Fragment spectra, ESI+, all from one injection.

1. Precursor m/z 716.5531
89.0597;999 [C4H9O2+]
133.0859;618 [C6H13O3+]
71.0858;475 [C5H11+]
57.0704;362 [C4H9+]
85.1013;359 [C6H13+]
177.1120;191 [C8H17O4+]
87.0441;140 [C4H7O2+]
103.0390;105 [C4H7O3+]
117.0911;94 [C6H13O2+]
73.0650;73 [C4H9O+]
131.0705;52 [C6H11O3+]
69.0702;51 [C5H9+]
83.0856;42 [C6H11+]
99.1168;38
107.0703;32
59.0496;31
111.1169;30
221.1389;27
127.1483;26
113.1325;25
97.1012;22
Interpretation: Tentatively CCCCCCCCCCCCCCOCCOCCOCCOCCOCCOCCOCCOCCOCCOCCOCCO or a related isomer (C36H74O12, [M+NH4]+). Likely class: Organooxygen compounds. (p = 0.56). Observed at 356 s.
Chance of each structure for C36H74O12 [M+NH4]+: CCCCCCCCCCCCCCOCCOCCOCCOCCOCCOCCOCCOCCOCCOCCOCCO: 0.56 | other: 0.44

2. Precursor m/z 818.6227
89.0597;999 [C4H9O2+]
133.0859;669 [C6H13O3+]
57.0704;445 [C4H9+]
71.0858;443 [C5H11+]
85.1012;380 [C6H13+]
73.0287;297 [C3H5O2+]
87.0441;200 [C4H7O2+]
177.1122;159 [C8H17O4+]
117.0909;133 [C6H13O2+]
73.0651;80 [C4H9O+]
99.1168;55 [C7H15+]
97.1013;51 [C7H13+]
83.0858;50 [C6H11+]
333.8693;47
69.0701;44 [C5H9+]
112.9978;44
53.0044;35
Interpretation: Tentatively CCCCCCCCCCCCCCCOCCOCCOCCOCCOCCOCCOCCOCCOCCOCCOCCOCCOCCO or a related isomer (C41H84O14, [M+NH4]+). (p = 0.52). Observed at 369 s.
Chance of each structure for C41H84O14 [M+NH4]+: CCCCCCCCCCCCCCCOCCOCCOCCOCCOCCOCCOCCOCCOCCOCCOCCOCCOCCO: 0.52 | other: 0.48

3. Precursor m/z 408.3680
89.0597;999
195.1226;848 [C8H19O5+]
71.0858;756 [C5H11+]
57.0704;663 [C4H9+]
85.1013;516 [C6H13+]
133.0859;495
391.3417;350 [C22H47O5+ loss of NH3]
163.0965;163 [C7H15O4+]
103.0389;120 [C4H7O3+]
377.3263;115 [C21H45O5+ loss of CH5N]
177.1122;112
87.0441;112 [C4H7O2+]
209.1023;84
107.0701;78 [C4H11O3+]
151.0963;58 [C6H15O4+]
191.0922;57
59.0495;53 [C3H7O+]
99.1169;47 [C7H15+]
103.0753;44 [C5H11O2+]
83.0856;39
69.0703;34
113.1324;26
Interpretation: Tentatively 2-[2-[2-(2-tetradecoxyethoxy)ethoxy]ethoxy]ethanol, CCCCCCCCCCCCCCOCCOCCOCCOCCO or a related isomer (C22H46O5, [M+NH4]+). Likely class: Organooxygen compounds. (p = 0.68). Observed at 363 s.
Chance of each structure for C22H46O5 [M+NH4]+: 2-[2-[2-(2-tetradecoxyethoxy)ethoxy]ethoxy]ethanol, CCCCCCCCCCCCCCOCCOCCOCCOCCO: 0.68 | other: 0.32

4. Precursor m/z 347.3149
71.0858;999 [C5H11+]
89.0597;926
57.0704;910 [C4H9+]
85.1012;696 [C6H13+]
151.0964;509 [C6H15O4+ loss of C14H28]
133.0858;192
107.0702;80 [C4H11O3+]
99.1167;52 [C7H15+]
113.1324;31
69.0702;25
103.0389;25
83.0857;23
347.3179;23 [C20H43O4+ precursor]
Interpretation: Likely 2-[2-(2-tetradecoxyethoxy)ethoxy]ethanol, CCCCCCCCCCCCCCOCCOCCOCCO or a close isomer (C20H42O4, [M+H]+). (p = 0.71). Observed at 366 s.
Chance of each structure for C20H42O4 [M+H]+: 2-[2-(2-tetradecoxyethoxy)ethoxy]ethanol, CCCCCCCCCCCCCCOCCOCCOCCO: 0.71 | other: 0.29

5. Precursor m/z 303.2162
89.0234;999 [C3H5O3+]
145.0860;248 [C7H13O3+ loss of C9H18O2]
71.0131;191 [C3H3O2+]
57.0704;94 [C4H9+]
Interpretation: [M+H]+ of C16H30O5; best candidate, uncertain: dibutyl 2-butoxybutanedioate, CCCCOC(=O)CC(OCCCC)C(=O)OCCCC. (p = 0.60). Observed at 355 s.
Chance of each structure for C16H30O5 [M+H]+: dibutyl 2-butoxybutanedioate, CCCCOC(=O)CC(OCCCC)C(=O)OCCCC: 0.60 | bis(2-methylpropyl) 2-(2-methylpropoxy)butanedioate, CC(C)COC(=O)CC(OCC(C)C)C(=O)OCC(C)C: 0.09 | other: 0.31

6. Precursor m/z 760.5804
89.0597;999 [C4H9O2+]
133.0859;599 [C6H13O3+]
71.0858;416 [C5H11+]
57.0704;358 [C4H9+]
85.1012;298 [C6H13+]
177.1120;188 [C8H17O4+]
87.0441;163 [C4H7O2+]
117.0911;85 [C6H13O2+]
73.0650;73 [C4H9O+]
103.0389;71 [C4H7O3+]
131.0702;53 [C6H11O3+]
69.0702;44 [C5H9+]
99.1167;42 [C7H15+]
83.0856;37
113.1323;35
107.0700;26
97.1013;23
111.1168;22
Interpretation: Tentatively CCCCCCCCCCCCCCOCCOCCOCCOCCOCCOCCOCCOCCOCCOCCOCCOCCO or a related isomer (C38H78O13, [M+NH4]+). (p = 0.53). Observed at 356 s.
Chance of each structure for C38H78O13 [M+NH4]+: CCCCCCCCCCCCCCOCCOCCOCCOCCOCCOCCOCCOCCOCCOCCOCCOCCO: 0.53 | other: 0.47

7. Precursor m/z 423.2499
180.9896;999 [C4H6O6P+]
162.9790;202 [C4H4O5P+]
152.9947;188 [C3H6O5P+]
237.0522;115 [C8H14O6P+ loss of C12H26O]
199.0001;50 [C4H8O7P+]
311.1251;35
293.1144;30
134.9839;25
Interpretation: [M+H]+ of C20H39O7P; best candidate, uncertain: dibutyl 2-dibutoxyphosphorylbutanedioate, CCCCOC(=O)CC(C(=O)OCCCC)P(=O)(OCCCC)OCCCC. (p = 0.63). Observed at 357 s.
Chance of each structure for C20H39O7P [M+H]+: dibutyl 2-dibutoxyphosphorylbutanedioate, CCCCOC(=O)CC(C(=O)OCCCC)P(=O)(OCCCC)OCCCC: 0.63 | other: 0.37

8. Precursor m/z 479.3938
89.0597;999
71.0858;542 [C5H11+]
133.0859;521
57.0703;494 [C4H9+]
85.1013;370 [C6H13+]
177.1119;135
103.0390;102 [C4H7O3+]
283.1754;73 [C12H27O7+ loss of C14H28]
87.0441;49 [C4H7O2+]
69.0702;49 [C5H9+]
83.0855;47 [C6H11+]
113.1326;41 [C8H17+]
59.0495;37
73.0650;32
107.0703;31
97.1013;27
99.1168;27
103.0754;25
111.1167;23
195.1232;22
141.1639;21
Interpretation: Tentatively 3,6,9,12,15,18-Hexaoxadotriacontan-1-ol, CCCCCCCCCCCCCCOCCOCCOCCOCCOCCOCCO or a related isomer (C26H54O7, [M+H]+). (p = 0.66). Observed at 363 s.
Chance of each structure for C26H54O7 [M+H]+: 3,6,9,12,15,18-Hexaoxadotriacontan-1-ol, CCCCCCCCCCCCCCOCCOCCOCCOCCOCCOCCO: 0.66 | other: 0.34

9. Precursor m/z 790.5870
89.0597;999 [C4H9O2+]
133.0858;521 [C6H13O3+]
71.0858;279 [C5H11+]
57.0704;263 [C4H9+]
85.1013;179 [C6H13+]
177.1120;140 [C8H17O4+]
87.0441;134 [C4H7O2+]
73.0650;81 [C4H9O+]
117.0909;78 [C6H13O2+]
131.0701;39
69.0702;29
183.2110;28
99.1167;26
175.0968;25
97.1011;25
113.1320;21
221.1382;20
Interpretation: C39H84NO14+; most likely C39H80O14 as [M+NH4]+. No structure assigned. (p = 0.90). Observed at 358 s.
Chance of each structure for C39H80O14 [M+NH4]+: CCCCCCCCCCCCCOCCOCCOCCOCCOCCOCCOCCOCCOCCOCCOCCOCCOCCO: 0.26 | CC(C)CCCCCCCCCCOCCOCCOCCOCCOCCOCCOCCOCCOCCOCCOCCOCCOCCO: 0.05 | other: 0.69

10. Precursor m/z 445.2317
445.2324;999 [C20H39NaO7P+ precursor]
315.0966;203 [C12H21NaO6P+ loss of C8H18O]
389.1697;200 [C16H31NaO7P+ loss of C4H8]
179.0679;179 [C8H12NaO3+]
259.0343;166 [C8H13NaO6P+ loss of C12H26O]
343.1640;87 [C15H29NaO5P+ loss of C5H10O2]
333.1073;63 [C12H23NaO7P+ loss of C8H16]
371.1595;61 [C16H29NaO6P+ loss of C4H10O]
287.1025;48 [C11H21NaO5P+ loss of C9H18O2]
177.0287;40 [C4H11NaO4P+]
231.0390;25 [C7H13NaO5P+]
213.0286;12 [C7H11NaO4P+]
277.0456;12 [C8H15NaO7P+ loss of C12H24]
345.1791;12 [C15H31NaO5P+ loss of C5H8O2]
202.9712;11 [C4H5NaO6P+]
123.0049;10 [C4H4NaO3+]
353.3131;6
272.2402;6
124.0584;5
Interpretation: [M+Na]+ of C20H39O7P; best candidate, uncertain: dibutyl 2-dibutoxyphosphorylbutanedioate, CCCCOC(=O)CC(C(=O)OCCCC)P(=O)(OCCCC)OCCCC. (p = 0.54). Observed at 357 s.
Chance of each structure for C20H39O7P [M+Na]+: dibutyl 2-dibutoxyphosphorylbutanedioate, CCCCOC(=O)CC(C(=O)OCCCC)P(=O)(OCCCC)OCCCC: 0.54 | CC(C)COC(=O)CC(C(=O)OCC(C)C)P(=O)(OCC(C)C)OCC(C)C (in silico): 0.06 | other: 0.40

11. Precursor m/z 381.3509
381.3521;999 [C28H45+ precursor]
81.0700;457 [C6H9+]
145.1012;433 [C11H13+]
159.1170;422 [C12H15+]
147.1167;297 [C11H15+]
95.0855;289 [C7H11+]
133.1011;273 [C10H13+]
109.1012;185 [C8H13+]
57.0704;184 [C4H9+]
105.0698;165 [C8H9+]
173.1326;165 [C13H17+]
93.0700;151 [C7H9+]
83.0857;146 [C6H11+]
107.0856;143 [C8H11+]
97.1013;142 [C7H13+]
161.1326;129 [C12H17+]
131.0850;122 [C10H11+]
71.0858;116 [C5H11+]
67.0546;110 [C5H7+]
121.1013;107 [C9H13+]
213.1640;95 [C16H21+ loss of C12H24]
69.0702;94 [C5H9+]
Interpretation: C28H45+; most likely C28H48O2 as [M+H-2H2O]+. No structure assigned. (p = 0.83). Observed at 363 s.

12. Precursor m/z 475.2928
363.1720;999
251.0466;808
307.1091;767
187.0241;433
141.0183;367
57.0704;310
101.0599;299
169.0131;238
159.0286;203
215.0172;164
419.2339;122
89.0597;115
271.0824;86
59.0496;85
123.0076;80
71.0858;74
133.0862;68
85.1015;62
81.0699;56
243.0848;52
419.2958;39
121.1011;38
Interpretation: Fragments with one fitting formula: 159.0286 C6H7O5+, 141.0183 C6H5O4+, 133.0862 C6H13O3+, 101.0599 C5H9O2+, 89.0597 C4H9O2+, 85.1015 C6H13+, 81.0699 C6H9+, 71.0858 C5H11+, 59.0496 C3H7O+, 57.0704 C4H9+. No formula scored well. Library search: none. Observed at 366 s.

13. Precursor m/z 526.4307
89.0598;999
133.0859;631
71.0858;238 [C5H11+]
57.0704;215 [C4H9+]
85.1013;163 [C6H13+]
177.1120;159
327.2012;153 [C14H31O8+ loss of C13H29N]
73.0651;39
509.4056;35
87.0441;34
99.1168;30
183.2104;29
221.1381;29
283.1753;28
117.0909;27
239.1490;25
113.1324;21
Interpretation: Tentatively CCCCCCCCCCCCCOCCOCCOCCOCCOCCOCCOCCO or a related isomer (C27H56O8, [M+NH4]+). (p = 0.70). Observed at 362 s.
Chance of each structure for C27H56O8 [M+NH4]+: CCCCCCCCCCCCCOCCOCCOCCOCCOCCOCCOCCO: 0.70 | CC(C)CCCCCCCCCCOCCOCCOCCOCCOCCOCCOCCO: 0.04 | other: 0.26

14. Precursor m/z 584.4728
89.0597;999 [C4H9O2+]
133.0858;614 [C6H13O3+]
71.0858;529 [C5H11+]
57.0703;416 [C4H9+]
85.1013;344 [C6H13+]
103.0390;192 [C4H7O3+]
177.1121;177 [C8H17O4+]
87.0441;85 [C4H7O2+]
99.1169;61 [C7H15+]
371.2278;58 [C16H35O9+]
73.0650;52 [C4H9O+]
117.0911;51 [C6H13O2+]
69.0702;41 [C5H9+]
83.0855;39
221.1383;38
131.0703;31
567.4478;28
97.1012;28
107.0702;27
127.1483;27
113.1325;27
147.0652;25
Interpretation: Tentatively CCCCCCCCCCCCCCOCCOCCOCCOCCOCCOCCOCCOCCO or a related isomer (C30H62O9, [M+NH4]+). (p = 0.51). Observed at 358 s.
Chance of each structure for C30H62O9 [M+NH4]+: CCCCCCCCCCCCCCOCCOCCOCCOCCOCCOCCOCCOCCO: 0.51 | other: 0.49

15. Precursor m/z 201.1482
89.0233;999 [C3H5O3+ loss of C8H16]
71.0130;613 [C3H3O2+ loss of C8H18O]
57.0703;344 [C4H9+ loss of C7H12O3]
Interpretation: C11H21O3+; most likely C11H20O3 as [M+H]+. No structure assigned. (p = 0.88). Observed at 356 s.
Chance of each structure for C11H20O3 [M+H]+: octyl 3-oxopropanoate, CCCCCCCCOC(=O)CC=O: 0.11 | butyl 3-butoxyprop-2-enoate, CCCCOC=CC(=O)OCCCC: 0.09 | other: 0.80

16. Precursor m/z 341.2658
341.2667;999 [C18H38NaO4+ precursor]
89.0597;389
299.2771;224
60.0448;220
281.2668;134
133.0858;127
73.0286;116 [C3H5O2+]
83.0855;89 [C6H11+]
95.0858;84 [C7H11+]
69.0703;78 [C5H9+]
57.0704;77 [C4H9+]
80.0546;68
97.1011;62 [C7H13+]
90.0630;58
264.2400;56
81.0701;50 [C6H9+]
323.2772;47
109.1011;43 [C8H13+]
142.1594;42
177.1120;37
87.0443;34 [C4H7O2+]
58.0417;33
Interpretation: Likely Triethylene Glycol Monododecyl Ether, CCCCCCCCCCCCOCCOCCOCCO or a close isomer (C18H38O4, [M+Na]+). Likely class: Organooxygen compounds. This ion alone may not settle the call. (p = 0.72). Observed at 356 s.

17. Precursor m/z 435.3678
89.0597;999
71.0858;790 [C5H11+]
133.0858;632
57.0704;626 [C4H9+]
85.1012;528 [C6H13+]
239.1488;249 [C10H23O6+ loss of C14H28]
177.1118;99
103.0388;95 [C4H7O3+]
99.1167;59 [C7H15+]
69.0702;49 [C5H9+]
83.0857;49 [C6H11+]
87.0442;46 [C4H7O2+]
151.0965;39
435.3657;37 [C24H51O6+ precursor]
195.1223;36
107.0701;35
127.1481;35
103.0752;33
121.0858;29
59.0496;28
113.1323;27
73.0650;24
Interpretation: Tentatively CCCCCCCCCCCCCCOCCOCCOCCOCCOCCO or a related isomer (C24H50O6, [M+H]+). (p = 0.54). Observed at 361 s.
Chance of each structure for C24H50O6 [M+H]+: CCCCCCCCCCCCCCOCCOCCOCCOCCOCCO: 0.54 | other: 0.46

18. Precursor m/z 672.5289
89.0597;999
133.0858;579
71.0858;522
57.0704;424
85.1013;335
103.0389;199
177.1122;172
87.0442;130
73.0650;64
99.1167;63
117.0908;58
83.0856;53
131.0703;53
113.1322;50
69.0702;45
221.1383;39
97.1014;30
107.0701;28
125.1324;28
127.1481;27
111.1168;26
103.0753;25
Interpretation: Fragments with one fitting formula: 133.0858 C6H13O3+, 131.0703 C6H11O3+, 117.0908 C6H13O2+, 113.1322 C8H17+, 103.0389 C4H7O3+, 99.1167 C7H15+, 89.0597 C4H9O2+, 87.0442 C4H7O2+, 85.1013 C6H13+, 83.0856 C6H11+, 73.0650 C4H9O+, 71.0858 C5H11+, 57.0704 C4H9+. Often a marker: 133.0858 (polyethylene glycol unit), 89.0597 (polyethylene glycol unit); isomers are possible. No formula scored well. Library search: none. Observed at 356 s.

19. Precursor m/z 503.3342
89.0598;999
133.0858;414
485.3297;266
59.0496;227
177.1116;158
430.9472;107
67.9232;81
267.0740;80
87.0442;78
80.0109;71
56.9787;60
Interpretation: Fragments with one fitting formula: 133.0858 C6H13O3+, 89.0598 C4H9O2+, 87.0442 C4H7O2+, 59.0496 C3H7O+. Often a marker: 133.0858 (polyethylene glycol unit), 89.0598 (polyethylene glycol unit); isomers are possible. Candidate ion formulas, none certain: C28H48NaO6+ 0.17. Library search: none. Observed at 363 s.

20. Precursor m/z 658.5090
89.0597;999 [C4H9O2+]
133.0858;553 [C6H13O3+]
71.0858;296 [C5H11+]
57.0703;289 [C4H9+]
85.1012;189 [C6H13+]
177.1120;155 [C8H17O4+]
87.0441;83 [C4H7O2+]
73.0651;67 [C4H9O+]
117.0910;55 [C6H13O2+]
99.1168;39
183.2106;30
221.1388;27
113.1321;26
97.1011;26
131.0703;25
69.0701;24
111.1168;20
Interpretation: Tentatively C13-Alcohol-10-ethoxylate, CCCCCCCCCCCCCOCCOCCOCCOCCOCCOCCOCCOCCOCCOCCO or a related isomer (C33H68O11, [M+NH4]+). (p = 0.53). Observed at 360 s.
Chance of each structure for C33H68O11 [M+NH4]+: C13-Alcohol-10-ethoxylate, CCCCCCCCCCCCCOCCOCCOCCOCCOCCOCCOCCOCCOCCOCCO: 0.38 | CC(C)CCCCCCCCCCOCCOCCOCCOCCOCCOCCOCCOCCOCCOCCO: 0.04 | other: 0.58

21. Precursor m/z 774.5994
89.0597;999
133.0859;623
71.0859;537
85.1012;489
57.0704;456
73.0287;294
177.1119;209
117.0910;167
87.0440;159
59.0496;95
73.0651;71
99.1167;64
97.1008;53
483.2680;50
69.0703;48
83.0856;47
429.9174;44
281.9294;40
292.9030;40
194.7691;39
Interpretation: Fragments with one fitting formula: 133.0859 C6H13O3+, 117.0910 C6H13O2+, 99.1167 C7H15+, 97.1008 C7H13+, 89.0597 C4H9O2+, 87.0440 C4H7O2+, 85.1012 C6H13+, 73.0651 C4H9O+, 73.0287 C3H5O2+, 71.0859 C5H11+, 59.0496 C3H7O+, 57.0704 C4H9+. Often a marker: 133.0859 (polyethylene glycol unit), 89.0597 (polyethylene glycol unit); isomers are possible. No formula scored well. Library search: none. Observed at 368 s.

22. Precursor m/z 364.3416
151.0965;999 [C6H15O4+]
89.0597;847
71.0858;602 [C5H11+]
85.1012;469 [C6H13+]
57.0703;444 [C4H9+]
133.0856;232
347.3156;149 [C20H43O4+ loss of NH3]
107.0703;67 [C4H11O3+]
333.2985;50
274.6945;33
141.1624;31
135.8584;30
Interpretation: Likely 2-[2-(2-tetradecoxyethoxy)ethoxy]ethanol, CCCCCCCCCCCCCCOCCOCCOCCO or a close isomer (C20H42O4, [M+NH4]+). (p = 0.70). Observed at 366 s.
Chance of each structure for C20H42O4 [M+NH4]+: 2-[2-(2-tetradecoxyethoxy)ethoxy]ethanol, CCCCCCCCCCCCCCOCCOCCOCCO: 0.70 | other: 0.30

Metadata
Organism: Homo sapiens
Acquired on: Q Exactive
Preparation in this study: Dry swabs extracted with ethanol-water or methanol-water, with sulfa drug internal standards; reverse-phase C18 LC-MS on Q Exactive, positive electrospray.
Time: day 9
Clinical group: Staphylococcus aureus device infection
Material: nasal cavity swab
Treatment: bacteriophage therapy with antibiotics
Extract: ethanol-water (1:1)
Method: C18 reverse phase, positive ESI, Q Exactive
Title: Bacteriophage
Keywords: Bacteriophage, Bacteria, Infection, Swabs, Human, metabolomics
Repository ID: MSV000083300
